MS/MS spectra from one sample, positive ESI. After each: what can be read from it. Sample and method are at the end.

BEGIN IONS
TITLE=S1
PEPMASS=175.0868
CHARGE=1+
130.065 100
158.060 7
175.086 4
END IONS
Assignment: C10H11N2O+; most likely C10H10N2O as [M+H]+. No structure assigned. Likely class: Indoles and derivatives. Retention 76 s. Collision energy 30.
Chance of each structure for C10H10N2O [M+H]+: indole-3-acetamide, NC(=O)Cc1c[nH]c2ccccc12: 0.30; something else: 0.70
Peak formulas, by exact mass: 130.065 = C9H8N+; 158.060 = C10H8NO+; 175.086 = C10H11N2O+ precursor

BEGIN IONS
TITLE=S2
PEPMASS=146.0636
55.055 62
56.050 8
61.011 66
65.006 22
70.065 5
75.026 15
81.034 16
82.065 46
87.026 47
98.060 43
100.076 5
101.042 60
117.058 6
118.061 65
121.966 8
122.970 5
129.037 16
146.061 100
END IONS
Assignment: Mass differences fit NH3 to 129.037, CH3NO to 101.042, CH4S to 98.060. By mass alone: 100.076 C5H10NO+, 98.060 C5H8NO+, 82.065 C5H8N+, 70.065 C4H8N+, 56.050 C3H6N+, 55.055 C4H7+. No confident formula. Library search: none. Retention 184 s. Collision energy 30.

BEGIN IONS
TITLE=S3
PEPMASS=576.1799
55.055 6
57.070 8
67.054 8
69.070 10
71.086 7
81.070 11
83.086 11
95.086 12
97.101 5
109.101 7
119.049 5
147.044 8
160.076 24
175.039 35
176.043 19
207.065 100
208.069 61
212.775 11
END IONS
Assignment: The ion is C28H31O13+. What was isolated is the M+1 isotope of that ion. Retention 86 s. Collision energy 30.

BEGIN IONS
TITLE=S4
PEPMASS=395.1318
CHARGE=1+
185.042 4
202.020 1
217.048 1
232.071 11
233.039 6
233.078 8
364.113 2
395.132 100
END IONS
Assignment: [M+Na]+ of C17H24O9; probably Syringin, COc1cc(C=CCO)cc(OC)c1OC1OC(CO)C(O)C(O)C1O or a near isomer. Likely class: Organooxygen compounds. Retention 263 s. Collision energy 30.
Chance of each structure for C17H24O9 [M+Na]+: Syringin, COc1cc(C=CCO)cc(OC)c1OC1OC(CO)C(O)C(O)C1O: 0.89; something else: 0.11
Peak formulas, by exact mass: 185.042 = C6H10NaO5+; 217.048 = C10H10NaO4+; 232.071 = C11H13NaO4+•; 233.078 = C11H14NaO4+; 364.113 = C16H21NaO8+•; 395.132 = C17H24NaO9+ precursor

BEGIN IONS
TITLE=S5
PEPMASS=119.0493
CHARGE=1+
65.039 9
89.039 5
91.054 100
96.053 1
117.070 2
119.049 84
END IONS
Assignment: The ion is C8H7O+. Retention 178 s. Collision energy 30.
Chance of each structure: Phenylacetic acid, O=C(O)Cc1ccccc1 as [M+H-H2O]+: 0.30; 4-ethenylidenecyclohexa-2,5-dien-1-one, C=C=C1C=CC(=O)C=C1 as [M+H]+: 0.04; something else: 0.66
Peak formulas, by exact mass: 65.039 = C5H5+; 89.039 = C7H5+; 91.054 = C7H7+; 119.049 = C8H7O+ precursor

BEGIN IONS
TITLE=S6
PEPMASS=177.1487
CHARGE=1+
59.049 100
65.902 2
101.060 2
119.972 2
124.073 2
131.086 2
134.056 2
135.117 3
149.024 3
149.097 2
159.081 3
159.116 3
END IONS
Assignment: The ion is C9H21O3+. A better scan would help confirm this. Retention 60 s. Collision energy 30.
Peak formulas, by exact mass: 59.049 = C3H7O+

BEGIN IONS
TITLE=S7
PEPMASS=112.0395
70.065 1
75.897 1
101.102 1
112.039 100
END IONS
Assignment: Tentative composition C5H6NO2+. Retention 108 s. Collision energy 30.

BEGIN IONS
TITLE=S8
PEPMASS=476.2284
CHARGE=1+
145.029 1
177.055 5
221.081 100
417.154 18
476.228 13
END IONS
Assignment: Tentative composition C25H34NO8+. Retention 179 s. Collision energy 30.
Peak formulas, by exact mass: 177.055 = C10H9O3+; 221.081 = C12H13O4+; 417.154 = C22H25O8+; 476.228 = C25H34NO8+ precursor

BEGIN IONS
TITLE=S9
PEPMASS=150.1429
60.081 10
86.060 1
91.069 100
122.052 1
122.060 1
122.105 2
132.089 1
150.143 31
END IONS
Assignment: Mass differences fit C3H9N to 91.069. No confident formula. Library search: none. Retention 154 s. Collision energy 30.

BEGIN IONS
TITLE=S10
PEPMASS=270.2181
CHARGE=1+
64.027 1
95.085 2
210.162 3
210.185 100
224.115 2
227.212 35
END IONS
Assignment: Tentative composition C14H28N3O2+. Retention 108 s. Collision energy 30.
Peak formulas, by exact mass: 210.185 = C13H24NO+; 227.212 = C13H27N2O+

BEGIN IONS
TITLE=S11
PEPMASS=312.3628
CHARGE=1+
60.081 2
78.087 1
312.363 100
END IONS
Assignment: Tentative composition C21H46N+. Likely class: Organonitrogen compounds. Retention 89 s. Collision energy 30.
Chance of each structure for C21H46N [M]+: trimethyl(octadecyl)azanium, CCCCCCCCCCCCCCCCCC[N+](C)(C)C: 0.22; something else: 0.78
Peak formulas, by exact mass: 60.081 = C3H10N+; 312.363 = C21H46N+ precursor

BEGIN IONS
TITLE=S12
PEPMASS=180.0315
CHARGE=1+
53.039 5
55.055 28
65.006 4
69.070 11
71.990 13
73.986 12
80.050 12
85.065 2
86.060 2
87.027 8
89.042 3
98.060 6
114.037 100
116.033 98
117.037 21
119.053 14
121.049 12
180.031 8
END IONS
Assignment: By mass alone: 98.060 C5H8NO+, 55.055 C4H7+. No confident formula. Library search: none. Retention 69 s. Collision energy 30.

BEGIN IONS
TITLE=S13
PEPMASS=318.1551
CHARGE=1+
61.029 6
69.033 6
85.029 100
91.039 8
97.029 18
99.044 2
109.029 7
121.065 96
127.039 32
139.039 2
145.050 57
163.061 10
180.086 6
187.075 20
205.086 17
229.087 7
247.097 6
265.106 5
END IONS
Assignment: [M+NH4]+ of C14H20O7; a weak lead is Salidroside, OCC1OC(OCCc2ccc(O)cc2)C(O)C(O)C1O or something close to it. Likely class: Organooxygen compounds. Retention 264 s. Collision energy 30.
Chance of each structure for C14H20O7 [M+NH4]+: Salidroside, OCC1OC(OCCc2ccc(O)cc2)C(O)C(O)C1O: 0.69; OCCc1ccc(OC2OC(CO)C(O)C(O)C2O)cc1: 0.09; something else: 0.22
Peak formulas, by exact mass: 61.029 = C2H5O2+; 69.033 = C4H5O+; 85.029 = C4H5O2+; 91.039 = C3H7O3+; 97.029 = C5H5O2+; 109.029 = C6H5O2+; 121.065 = C8H9O+; 127.039 = C6H7O3+; 145.050 = C6H9O4+; 163.061 = C6H11O5+; 180.086 = C6H14NO5+; 187.075 = C12H11O2+; 205.086 = C12H13O3+; 229.087 = C14H13O3+; 247.097 = C14H15O4+

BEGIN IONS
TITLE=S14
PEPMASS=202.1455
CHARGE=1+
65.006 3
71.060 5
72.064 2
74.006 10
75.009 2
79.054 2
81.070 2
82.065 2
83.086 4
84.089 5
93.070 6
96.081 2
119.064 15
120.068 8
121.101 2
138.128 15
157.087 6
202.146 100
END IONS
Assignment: C10H21N2S+; most likely C10H20N2S as [M+H]+. No structure assigned. What was isolated is the M+1 isotope of that ion. Retention 121 s. Collision energy 30.

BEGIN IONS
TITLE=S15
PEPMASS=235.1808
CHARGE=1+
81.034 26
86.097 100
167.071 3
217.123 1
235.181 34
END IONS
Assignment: C14H23N2O+; most likely C14H22N2O as [M+H]+. No structure assigned. Likely class: Carboxylic acids and derivatives. Retention 117 s. Collision energy 30.
Peak formulas, by exact mass: 81.034 = C5H5O+; 86.097 = C5H12N+; 235.181 = C14H23N2O+ precursor

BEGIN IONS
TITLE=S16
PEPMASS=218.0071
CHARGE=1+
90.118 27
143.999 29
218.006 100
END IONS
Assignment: The ion is C6H13KNOS2+. This ion alone may not settle the call. Retention 91 s. Collision energy 30.

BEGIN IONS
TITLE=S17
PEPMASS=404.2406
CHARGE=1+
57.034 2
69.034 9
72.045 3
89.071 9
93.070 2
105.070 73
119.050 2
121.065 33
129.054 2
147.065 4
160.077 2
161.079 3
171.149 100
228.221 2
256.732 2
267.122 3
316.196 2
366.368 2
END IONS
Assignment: By mass alone: 171.149 C9H19N2O+, 121.065 C8H9O+, 105.070 C8H9+, 89.071 C3H9N2O+, 69.034 C4H5O+. No confident formula. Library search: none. Retention 63 s. Collision energy 30.

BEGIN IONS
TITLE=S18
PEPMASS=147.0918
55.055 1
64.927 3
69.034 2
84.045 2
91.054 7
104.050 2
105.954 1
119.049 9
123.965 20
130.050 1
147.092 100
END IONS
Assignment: Tentative composition C9H11N2+. This ion alone may not settle the call. The spectrum may be mixed. Retention 169 s. Collision energy 30.

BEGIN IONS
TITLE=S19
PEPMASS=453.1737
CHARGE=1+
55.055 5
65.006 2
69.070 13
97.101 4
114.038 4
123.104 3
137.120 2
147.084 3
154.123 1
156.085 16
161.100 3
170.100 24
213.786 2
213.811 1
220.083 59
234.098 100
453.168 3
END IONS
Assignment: By mass alone: 69.070 C5H9+, 55.055 C4H7+. No confident formula. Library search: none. Retention 63 s. Collision energy 30.

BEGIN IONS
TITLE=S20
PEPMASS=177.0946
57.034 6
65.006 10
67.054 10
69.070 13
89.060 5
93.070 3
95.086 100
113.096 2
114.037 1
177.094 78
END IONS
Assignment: C8H17O2S+; most likely C8H16O2S as [M+H]+. No structure assigned. Retention 71 s. Collision energy 30.
Peak formulas, by exact mass: 57.034 = C3H5O+; 65.006 = CH5OS+; 67.054 = C5H7+; 69.070 = C5H9+; 95.086 = C7H11+; 177.094 = C8H17O2S+ precursor

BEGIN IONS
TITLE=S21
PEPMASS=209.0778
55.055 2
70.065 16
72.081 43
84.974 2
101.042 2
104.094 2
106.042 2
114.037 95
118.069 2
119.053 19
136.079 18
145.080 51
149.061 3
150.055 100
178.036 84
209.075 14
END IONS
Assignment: C7H17N2OS2+; most likely C7H16N2OS2 as [M+H]+. No structure assigned. Likely class: Thioureas. Retention 92 s. Collision energy 30.
Peak formulas, by exact mass: 70.065 = C4H8N+; 72.081 = C4H10N+; 114.037 = C5H8NS+; 119.053 = C5H11OS+; 136.079 = C5H14NOS+; 145.080 = C6H13N2S+; 178.036 = C6H12NOS2+

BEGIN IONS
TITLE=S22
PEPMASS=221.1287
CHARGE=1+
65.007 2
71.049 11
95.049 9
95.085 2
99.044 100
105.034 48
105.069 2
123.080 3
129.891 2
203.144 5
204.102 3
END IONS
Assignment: Tentative composition C12H17N2O2+. Retention 56 s. Collision energy 30.
Peak formulas, by exact mass: 71.049 = C4H7O+; 95.049 = C6H7O+; 99.044 = C5H7O2+; 105.034 = C7H5O+

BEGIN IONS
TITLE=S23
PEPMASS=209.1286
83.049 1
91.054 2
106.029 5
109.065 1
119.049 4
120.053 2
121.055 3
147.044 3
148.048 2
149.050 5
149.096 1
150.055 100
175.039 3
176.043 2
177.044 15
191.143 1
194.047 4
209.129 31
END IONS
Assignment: [M]+ of C11H17N2O2; a weak lead is Nicotinoylcholine, C[N+](C)(C)CCOC(=O)c1cccnc1 or something close to it. Likely class: Pyridines and derivatives. Retention 170 s. Collision energy 30.
Peak formulas, by exact mass: 106.029 = C6H4NO+; 119.049 = C8H7O+; 150.055 = C8H8NO2+; 209.129 = C11H17N2O2+ precursor

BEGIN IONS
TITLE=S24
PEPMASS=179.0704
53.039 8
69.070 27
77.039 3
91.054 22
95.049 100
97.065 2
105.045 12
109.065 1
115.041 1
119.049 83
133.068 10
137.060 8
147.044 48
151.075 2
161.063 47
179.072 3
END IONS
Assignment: C10H11O3+; most likely C10H10O3 as [M+H]+. No structure assigned. The spectrum may be mixed. Retention 121 s. Collision energy 30.
Peak formulas, by exact mass: 53.039 = C4H5+; 91.054 = C7H7+; 95.049 = C6H7O+; 119.049 = C8H7O+; 137.060 = C8H9O2+; 147.044 = C9H7O2+; 179.072 = C10H11O3+ precursor

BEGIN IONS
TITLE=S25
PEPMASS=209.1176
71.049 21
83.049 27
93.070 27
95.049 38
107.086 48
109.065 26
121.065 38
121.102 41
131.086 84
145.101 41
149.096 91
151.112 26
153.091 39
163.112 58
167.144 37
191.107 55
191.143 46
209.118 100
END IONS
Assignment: [M+H-H2O]+ of C12H18O4; a weak lead is 12-hydroxyjasmonic acid, O=C(O)CC1CCC(=O)C1CC=CCCO or something close to it. Retention 236 s. Collision energy 30.
Chance of each structure for C12H18O4 [M+H-H2O]+: 12-hydroxyjasmonic acid, O=C(O)CC1CCC(=O)C1CC=CCCO: 0.20; 4'-hydroxyjasmonic acid, CC(O)C=CCC1C(=O)CCC1CC(=O)O: 0.06; something else: 0.74
Peak formulas, by exact mass: 71.049 = C4H7O+; 83.049 = C5H7O+; 93.070 = C7H9+; 95.049 = C6H7O+; 107.086 = C8H11+; 109.065 = C7H9O+; 121.065 = C8H9O+; 121.102 = C9H13+; 131.086 = C10H11+; 145.101 = C11H13+; 149.096 = C10H13O+; 151.112 = C10H15O+; 153.091 = C9H13O2+; 163.112 = C11H15O+; 191.107 = C12H15O2+; 209.118 = C12H17O3+ precursor

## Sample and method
Source: Arabidopsis thaliana
MS platform: Thermo Q Exactive HF hybrid Orbitrap
Sample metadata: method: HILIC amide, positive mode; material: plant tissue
Project: Arabidopsis Nit1 knockout metabolomics
Repository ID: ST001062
